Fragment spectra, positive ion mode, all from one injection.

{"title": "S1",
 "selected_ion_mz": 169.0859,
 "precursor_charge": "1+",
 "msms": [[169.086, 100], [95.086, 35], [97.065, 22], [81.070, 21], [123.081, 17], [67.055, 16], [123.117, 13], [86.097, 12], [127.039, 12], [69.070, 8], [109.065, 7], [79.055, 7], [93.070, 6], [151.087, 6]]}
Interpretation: Losses from the precursor: C3H6 to 127.039, CH2O2 to 123.081, C2H4O2 to 109.065, C2H2O3 to 95.086. Low-mass fragments fit 123.081 C8H11O+, 97.065 C6H9O+, 95.086 C7H11+, 93.070 C7H9+, 81.070 C6H9+, 79.055 C6H7+, 69.070 C5H9+, 67.055 C5H7+. Retention time: 252 s. CE 40.

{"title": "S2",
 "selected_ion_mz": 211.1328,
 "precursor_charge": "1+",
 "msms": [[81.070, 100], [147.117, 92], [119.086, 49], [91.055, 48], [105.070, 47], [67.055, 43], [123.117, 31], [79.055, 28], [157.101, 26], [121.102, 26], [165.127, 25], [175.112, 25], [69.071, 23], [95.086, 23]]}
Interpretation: Tentatively the lipid FA 12:2;O2 (C12H20O4, [M+H-H2O]+). Retention time: 252 s. CE 40.
Peak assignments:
m/z 67.055 C5H7+
m/z 69.071 C5H9+
m/z 79.055 C6H7+
m/z 81.070 C6H9+
m/z 91.055 C7H7+
m/z 95.086 C7H11+
m/z 105.070 C8H9+
m/z 119.086 C9H11+ (C3H8O3 lost)
m/z 121.102 C9H13+ (C3H6O3 lost)
m/z 123.117 C9H15+ (C3H4O3 lost)
m/z 147.117 C11H15+ (CH2O2 + H2O lost)
m/z 157.101 C12H13+ (3 H2O lost)
m/z 165.127 C11H17O+ (CH2O2 lost)
m/z 175.112 C12H15O+ (2 H2O lost)

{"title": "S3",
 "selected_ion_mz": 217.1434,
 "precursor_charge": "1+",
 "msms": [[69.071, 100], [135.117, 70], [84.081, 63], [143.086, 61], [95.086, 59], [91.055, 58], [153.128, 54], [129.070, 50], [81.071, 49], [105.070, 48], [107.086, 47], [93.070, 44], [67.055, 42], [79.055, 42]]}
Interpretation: Losses from the precursor: CH2O2 + H2O to 153.128. Low-mass fragments fit 95.086 C7H11+, 84.081 C5H10N+, 81.071 C6H9+, 69.071 C5H9+, 67.055 C5H7+. Retention time: 254 s. CE 40.

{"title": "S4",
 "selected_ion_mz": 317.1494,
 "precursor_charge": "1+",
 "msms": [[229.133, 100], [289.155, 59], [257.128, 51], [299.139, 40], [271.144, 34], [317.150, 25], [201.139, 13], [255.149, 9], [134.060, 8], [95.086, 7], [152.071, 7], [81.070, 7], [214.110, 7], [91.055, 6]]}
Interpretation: Likely formula C17H20N2O4 ([M+H]+, ion C17H21N2O4+). Retention time: 257 s. CE 40.

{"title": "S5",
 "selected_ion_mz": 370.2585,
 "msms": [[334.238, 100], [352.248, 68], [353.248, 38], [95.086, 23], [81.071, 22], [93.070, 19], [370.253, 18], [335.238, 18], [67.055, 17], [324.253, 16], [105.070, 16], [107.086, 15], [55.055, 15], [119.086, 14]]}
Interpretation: Losses from the precursor: 2 H2O to 334.238, CH2O2 to 324.253. Low-mass fragments fit 119.086 C9H11+, 107.086 C8H11+, 105.070 C8H9+, 95.086 C7H11+, 93.070 C7H9+, 81.071 C6H9+, 67.055 C5H7+, 55.055 C4H7+. Retention time: 258 s. CE 40.

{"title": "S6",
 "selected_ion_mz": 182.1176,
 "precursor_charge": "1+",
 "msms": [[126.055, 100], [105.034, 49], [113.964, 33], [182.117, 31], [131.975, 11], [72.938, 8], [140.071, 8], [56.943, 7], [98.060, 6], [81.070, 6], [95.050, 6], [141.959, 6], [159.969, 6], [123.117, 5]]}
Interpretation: Ion formula probably C10H16NO2+. Retention time: 259 s. CE 40.
Peak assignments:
m/z 81.070 C6H9+
m/z 95.050 C6H7O+ (C4H9NO lost)
m/z 98.060 C5H8NO+ (C5H8O lost)
m/z 105.034 C7H5O+ (C3H11NO lost)
m/z 123.117 C9H15+ (CHNO2 lost)
m/z 126.055 C6H8NO2+ (C4H8 lost)
m/z 140.071 C7H10NO2+ (C3H6 lost)
m/z 182.117 precursor

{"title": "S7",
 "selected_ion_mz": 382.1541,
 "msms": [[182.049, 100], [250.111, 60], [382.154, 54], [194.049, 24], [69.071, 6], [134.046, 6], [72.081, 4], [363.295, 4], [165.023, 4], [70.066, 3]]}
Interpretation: Likely CSc1nc(NCC=C(C)C)c2ncn(C3OC(CO)C(O)C3O)c2n1 (C16H23N5O4S, [M+H]+). Likely class: Purine nucleosides. Retention time: 259 s. CE 40.
Peak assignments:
m/z 69.071 C5H9+
m/z 72.081 C4H10N+
m/z 194.049 C6H12NO4S+
m/z 250.111 C10H20NO4S+
m/z 382.154 precursor
Chance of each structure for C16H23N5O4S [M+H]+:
CSc1nc(NCC=C(C)C)c2ncn(C3OC(CO)C(O)C3O)c2n1, p=0.78
other, p=0.22

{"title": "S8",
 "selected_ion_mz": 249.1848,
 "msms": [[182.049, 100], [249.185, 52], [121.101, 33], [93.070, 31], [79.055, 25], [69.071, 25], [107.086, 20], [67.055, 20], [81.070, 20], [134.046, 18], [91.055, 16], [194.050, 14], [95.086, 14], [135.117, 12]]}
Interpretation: Ion formula C16H25O2+; adduct and structure open. Retention time: 262 s. CE 40.
Peak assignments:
m/z 67.055 C5H7+
m/z 69.071 C5H9+
m/z 79.055 C6H7+
m/z 81.070 C6H9+
m/z 91.055 C7H7+
m/z 93.070 C7H9+
m/z 95.086 C7H11+
m/z 107.086 C8H11+
m/z 121.101 C9H13+
m/z 135.117 C10H15+
m/z 249.185 precursor

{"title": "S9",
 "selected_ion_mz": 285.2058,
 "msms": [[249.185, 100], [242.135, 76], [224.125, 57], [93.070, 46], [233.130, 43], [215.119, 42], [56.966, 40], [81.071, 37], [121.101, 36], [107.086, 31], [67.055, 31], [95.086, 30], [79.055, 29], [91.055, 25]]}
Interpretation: Ion formula probably C16H29O4+. The spectrum may be mixed. Retention time: 265 s. CE 40.
Peak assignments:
m/z 67.055 C5H7+
m/z 79.055 C6H7+
m/z 81.071 C6H9+
m/z 91.055 C7H7+
m/z 93.070 C7H9+
m/z 95.086 C7H11+
m/z 107.086 C8H11+
m/z 121.101 C9H13+
m/z 249.185 C16H25O2+ (2 H2O lost)

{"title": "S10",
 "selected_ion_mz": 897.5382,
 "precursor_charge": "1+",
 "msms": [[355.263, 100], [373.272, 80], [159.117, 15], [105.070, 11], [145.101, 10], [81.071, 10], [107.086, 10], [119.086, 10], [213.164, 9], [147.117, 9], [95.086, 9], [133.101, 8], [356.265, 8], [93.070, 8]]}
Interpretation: Low-mass fragments fit 159.117 C12H15+, 147.117 C11H15+, 145.101 C11H13+, 133.101 C10H13+, 119.086 C9H11+, 107.086 C8H11+, 105.070 C8H9+, 95.086 C7H11+, 93.070 C7H9+, 81.071 C6H9+. Retention time: 267 s. CE 40.

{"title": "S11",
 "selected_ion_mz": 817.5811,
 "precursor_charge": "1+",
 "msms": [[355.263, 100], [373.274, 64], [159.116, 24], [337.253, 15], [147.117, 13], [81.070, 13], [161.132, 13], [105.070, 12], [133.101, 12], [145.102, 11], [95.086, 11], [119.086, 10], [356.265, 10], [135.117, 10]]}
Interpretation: Ion formula C48H81O10+; adduct and structure open. Likely class: Steroids and steroid derivatives. Retention time: 272 s. CE 40.
Peak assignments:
m/z 81.070 C6H9+
m/z 95.086 C7H11+
m/z 105.070 C8H9+
m/z 119.086 C9H11+
m/z 133.101 C10H13+
m/z 135.117 C10H15+
m/z 145.102 C11H13+
m/z 147.117 C11H15+
m/z 337.253 C24H33O+
m/z 373.274 C24H37O3+
Chance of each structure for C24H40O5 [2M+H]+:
Muricholic acid, CC(CCC(=O)O)C1CCC2C3C(O)C(O)C4CC(O)CCC4(C)C3CCC12C, p=0.30
other, p=0.70

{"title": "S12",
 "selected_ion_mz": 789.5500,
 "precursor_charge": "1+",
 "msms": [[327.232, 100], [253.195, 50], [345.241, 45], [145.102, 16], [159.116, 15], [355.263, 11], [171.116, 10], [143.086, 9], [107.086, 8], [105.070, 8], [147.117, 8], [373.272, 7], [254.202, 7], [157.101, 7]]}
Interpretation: Low-mass fragments fit 145.102 C11H13+, 143.086 C11H11+, 107.086 C8H11+, 105.070 C8H9+. Retention time: 272 s. CE 40.

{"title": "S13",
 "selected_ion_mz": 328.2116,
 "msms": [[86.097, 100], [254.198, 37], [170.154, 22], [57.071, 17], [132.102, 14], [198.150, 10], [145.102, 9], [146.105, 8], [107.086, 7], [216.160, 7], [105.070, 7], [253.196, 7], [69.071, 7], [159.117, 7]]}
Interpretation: Ion formula probably C17H30NO5+. Likely class: Carboxylic acids and derivatives. Retention time: 272 s. CE 40.
Peak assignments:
m/z 57.071 C4H9+
m/z 69.071 C5H9+
m/z 86.097 C5H12N+
m/z 105.070 C8H9+
m/z 107.086 C8H11+
m/z 132.102 C6H14NO2+
m/z 145.102 C11H13+
m/z 159.117 C12H15+
m/z 170.154 C10H20NO+
m/z 198.150 C11H20NO2+
m/z 216.160 C11H22NO3+

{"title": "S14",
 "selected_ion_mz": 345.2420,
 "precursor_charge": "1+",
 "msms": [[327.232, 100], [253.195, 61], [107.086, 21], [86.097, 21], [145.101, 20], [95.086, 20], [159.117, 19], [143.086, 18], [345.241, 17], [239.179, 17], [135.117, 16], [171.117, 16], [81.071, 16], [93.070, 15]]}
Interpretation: Losses from the precursor: H2O to 327.232. Low-mass fragments fit 145.101 C11H13+, 143.086 C11H11+, 135.117 C10H15+, 107.086 C8H11+, 95.086 C7H11+, 93.070 C7H9+, 86.097 C5H12N+, 81.071 C6H9+. Retention time: 273 s. CE 40.

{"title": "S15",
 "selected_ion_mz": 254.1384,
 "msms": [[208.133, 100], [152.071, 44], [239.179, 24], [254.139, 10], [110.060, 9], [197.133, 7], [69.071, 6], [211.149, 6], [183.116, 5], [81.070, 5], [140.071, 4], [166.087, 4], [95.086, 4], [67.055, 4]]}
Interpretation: Ion formula probably C13H20NO4+. Retention time: 275 s. CE 40.

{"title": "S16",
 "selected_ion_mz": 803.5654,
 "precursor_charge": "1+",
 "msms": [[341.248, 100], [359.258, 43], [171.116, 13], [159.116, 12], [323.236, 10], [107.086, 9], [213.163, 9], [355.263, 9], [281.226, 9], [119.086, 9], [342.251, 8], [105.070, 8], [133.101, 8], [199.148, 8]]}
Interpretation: Low-mass fragments fit 133.101 C10H13+, 119.086 C9H11+, 107.086 C8H11+, 105.070 C8H9+. Retention time: 275 s. CE 40.

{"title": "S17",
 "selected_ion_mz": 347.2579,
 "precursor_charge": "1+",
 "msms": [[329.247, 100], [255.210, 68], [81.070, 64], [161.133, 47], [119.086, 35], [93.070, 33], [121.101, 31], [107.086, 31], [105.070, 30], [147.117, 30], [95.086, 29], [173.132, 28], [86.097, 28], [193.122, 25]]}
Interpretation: Losses from the precursor: H2O to 329.247. Low-mass fragments fit 173.132 C13H17+, 161.133 C12H17+, 121.101 C9H13+, 119.086 C9H11+, 107.086 C8H11+, 105.070 C8H9+, 95.086 C7H11+, 93.070 C7H9+, 86.097 C5H12N+, 81.070 C6H9+. Retention time: 277 s. CE 40.

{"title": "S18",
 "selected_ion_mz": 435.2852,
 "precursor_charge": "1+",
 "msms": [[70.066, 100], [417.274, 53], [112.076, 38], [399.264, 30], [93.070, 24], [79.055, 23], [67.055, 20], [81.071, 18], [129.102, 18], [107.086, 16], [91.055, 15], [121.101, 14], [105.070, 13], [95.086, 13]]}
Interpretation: Losses from the precursor: 2 H2O to 399.264. Low-mass fragments fit 121.101 C9H13+, 107.086 C8H11+, 105.070 C8H9+, 95.086 C7H11+, 93.070 C7H9+, 91.055 C7H7+, 81.071 C6H9+, 79.055 C6H7+, 70.066 C4H8N+, 67.055 C5H7+. Retention time: 285 s. CE 40.

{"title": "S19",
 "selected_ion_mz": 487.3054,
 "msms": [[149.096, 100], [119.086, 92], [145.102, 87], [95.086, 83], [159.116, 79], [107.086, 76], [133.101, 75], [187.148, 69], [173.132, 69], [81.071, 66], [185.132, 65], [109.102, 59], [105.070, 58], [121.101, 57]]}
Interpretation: Ion formula probably C29H43O6+. This spectrum alone may not be enough to confirm it. The spectrum may be mixed. Retention time: 290 s. CE 40.
Peak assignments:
m/z 81.071 C6H9+
m/z 95.086 C7H11+
m/z 105.070 C8H9+
m/z 107.086 C8H11+
m/z 109.102 C8H13+
m/z 119.086 C9H11+
m/z 121.101 C9H13+
m/z 133.101 C10H13+
m/z 145.102 C11H13+
m/z 149.096 C10H13O+
m/z 173.132 C13H17+
m/z 185.132 C14H17+
m/z 187.148 C14H19+

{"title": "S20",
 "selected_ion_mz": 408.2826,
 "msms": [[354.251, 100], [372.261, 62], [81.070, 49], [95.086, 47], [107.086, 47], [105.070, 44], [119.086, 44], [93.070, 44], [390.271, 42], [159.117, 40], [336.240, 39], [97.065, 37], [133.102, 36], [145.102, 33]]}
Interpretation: Losses from the precursor: 3 H2O to 354.251. Low-mass fragments fit 159.117 C12H15+, 145.102 C11H13+, 133.102 C10H13+, 119.086 C9H11+, 107.086 C8H11+, 105.070 C8H9+, 97.065 C6H9O+, 95.086 C7H11+, 93.070 C7H9+, 81.070 C6H9+. Retention time: 291 s. CE 40.

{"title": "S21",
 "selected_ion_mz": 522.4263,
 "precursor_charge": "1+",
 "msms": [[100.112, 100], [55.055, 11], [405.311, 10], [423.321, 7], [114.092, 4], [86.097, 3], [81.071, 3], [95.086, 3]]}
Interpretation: Low-mass fragments fit 100.112 C6H14N+, 55.055 C4H7+. Tentative formulas, best first: C30H56N3O4+ 0.38. Retention time: 291 s. CE 40.

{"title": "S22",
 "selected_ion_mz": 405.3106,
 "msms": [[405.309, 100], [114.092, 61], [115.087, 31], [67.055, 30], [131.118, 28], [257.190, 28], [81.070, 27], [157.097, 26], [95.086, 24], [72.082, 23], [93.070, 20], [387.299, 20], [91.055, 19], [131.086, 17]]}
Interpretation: Tentative formulas, best first: C24H41N2O3+ 0.93. Top candidate: [M+H]+ of C24H40N2O3. Under C24H41N2O3+: peaks explained: 257.190 C18H25O+, 157.097 C7H13N2O2+, 131.118 C6H15N2O+, 131.086 C10H11+, 115.087 C5H11N2O+, 114.092 C6H12NO+, 95.086 C7H11+, 93.070 C7H9+, 91.055 C7H7+, 81.070 C6H9+, 72.082 C4H10N+, 67.055 C5H7+. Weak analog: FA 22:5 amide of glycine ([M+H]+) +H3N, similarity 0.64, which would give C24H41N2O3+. The spectrum may be mixed. Retention time: 293 s. CE 40.

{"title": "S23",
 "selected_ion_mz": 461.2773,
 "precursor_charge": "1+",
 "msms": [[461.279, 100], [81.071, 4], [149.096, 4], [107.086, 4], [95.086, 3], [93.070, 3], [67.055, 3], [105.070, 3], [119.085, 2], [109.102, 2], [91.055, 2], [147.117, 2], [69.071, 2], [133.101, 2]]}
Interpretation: Ion formula probably C24H42KN2O4+. This ion alone may not settle the call. Retention time: 294 s. CE 40.
Peak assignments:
m/z 67.055 C5H7+
m/z 69.071 C5H9+
m/z 81.071 C6H9+
m/z 91.055 C7H7+
m/z 93.070 C7H9+
m/z 95.086 C7H11+
m/z 105.070 C8H9+
m/z 107.086 C8H11+
m/z 109.102 C8H13+
m/z 119.085 C9H11+
m/z 133.101 C10H13+
m/z 147.117 C11H15+
m/z 149.096 C10H13O+
m/z 461.279 precursor

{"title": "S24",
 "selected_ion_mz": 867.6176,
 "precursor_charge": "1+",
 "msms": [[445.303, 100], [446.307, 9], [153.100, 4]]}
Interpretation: Likely formula C24H42N2O4 ([2M+Na]+, ion C48H84N4NaO8+). This ion alone may not settle the call. Retention time: 294 s. CE 40.

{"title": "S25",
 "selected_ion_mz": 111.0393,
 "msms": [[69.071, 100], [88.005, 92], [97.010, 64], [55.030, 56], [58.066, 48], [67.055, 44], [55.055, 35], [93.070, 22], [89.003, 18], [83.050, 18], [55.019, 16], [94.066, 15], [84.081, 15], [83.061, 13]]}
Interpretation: Unknown. The spectrum may be mixed. Retention time: 295 s. CE 40.

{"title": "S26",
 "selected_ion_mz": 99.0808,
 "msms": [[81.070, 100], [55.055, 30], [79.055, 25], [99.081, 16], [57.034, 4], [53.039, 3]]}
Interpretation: Likely formula C6H10O ([M+H]+, ion C6H11O+). The spectrum may be mixed. Retention time: 299 s. CE 40.
Peak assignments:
m/z 55.055 C4H7+ (C2H4O lost)
m/z 57.034 C3H5O+ (C3H6 lost)
m/z 81.070 C6H9+ (H2O lost)
m/z 99.081 precursor
Chance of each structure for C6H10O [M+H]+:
Cyclohexanone, O=C1CCCCC1, p=0.18
3-methylcyclopentanone, CC1CCC(=O)C1, p=0.08
4-hexen-3-one, CC=CC(=O)CC, p=0.07
other, p=0.67

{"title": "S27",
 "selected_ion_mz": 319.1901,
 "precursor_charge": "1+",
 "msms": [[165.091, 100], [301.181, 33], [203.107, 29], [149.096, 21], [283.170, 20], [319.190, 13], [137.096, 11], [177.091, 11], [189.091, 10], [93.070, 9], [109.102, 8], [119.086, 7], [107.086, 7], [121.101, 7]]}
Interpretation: Likely formula C19H26O4 ([M+H]+, ion C19H27O4+). Retention time: 304 s. CE 40.
Peak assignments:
m/z 93.070 C7H9+
m/z 107.086 C8H11+
m/z 109.102 C8H13+
m/z 119.086 C9H11+
m/z 121.101 C9H13+
m/z 137.096 C9H13O+
m/z 149.096 C10H13O+
m/z 165.091 C10H13O2+
m/z 177.091 C11H13O2+
m/z 189.091 C12H13O2+
m/z 203.107 C13H15O2+
m/z 283.170 C19H23O2+ (2 H2O lost)
m/z 301.181 C19H25O3+ (H2O lost)
m/z 319.190 precursor
Chance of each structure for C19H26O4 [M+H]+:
Cc1c(C)c2c(c(C)c1O)C=CC(C)(CCCC(C)C(=O)O)O2 (in silico), p=0.12
other, p=0.88

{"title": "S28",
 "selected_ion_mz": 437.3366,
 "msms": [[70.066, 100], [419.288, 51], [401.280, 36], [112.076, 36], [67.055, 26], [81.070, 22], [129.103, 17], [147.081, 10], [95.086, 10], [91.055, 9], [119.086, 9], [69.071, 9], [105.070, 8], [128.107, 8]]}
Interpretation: Low-mass fragments fit 119.086 C9H11+, 105.070 C8H9+, 95.086 C7H11+, 91.055 C7H7+, 81.070 C6H9+, 70.066 C4H8N+, 69.071 C5H9+, 67.055 C5H7+. The spectrum may be mixed. Retention time: 305 s. CE 40.

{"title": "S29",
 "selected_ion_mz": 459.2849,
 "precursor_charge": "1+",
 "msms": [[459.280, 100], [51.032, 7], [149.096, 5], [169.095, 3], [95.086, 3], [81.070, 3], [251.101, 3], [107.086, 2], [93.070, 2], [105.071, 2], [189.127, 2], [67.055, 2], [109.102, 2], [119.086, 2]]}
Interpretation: Low-mass fragments fit 119.086 C9H11+, 109.102 C8H13+, 107.086 C8H11+, 105.071 C8H9+, 95.086 C7H11+, 93.070 C7H9+, 81.070 C6H9+, 67.055 C5H7+. Retention time: 306 s. CE 40.

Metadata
Species: Mus musculus
Instrument: ABI Sciex 5600 TripleTOF
Treatment: ovariectomy plus saline injection
Material: Feces
Sample metadata: sample source: feces
Dataset: Irisin promotes bone tissue repair and intestinal protection in osteoporotic mice
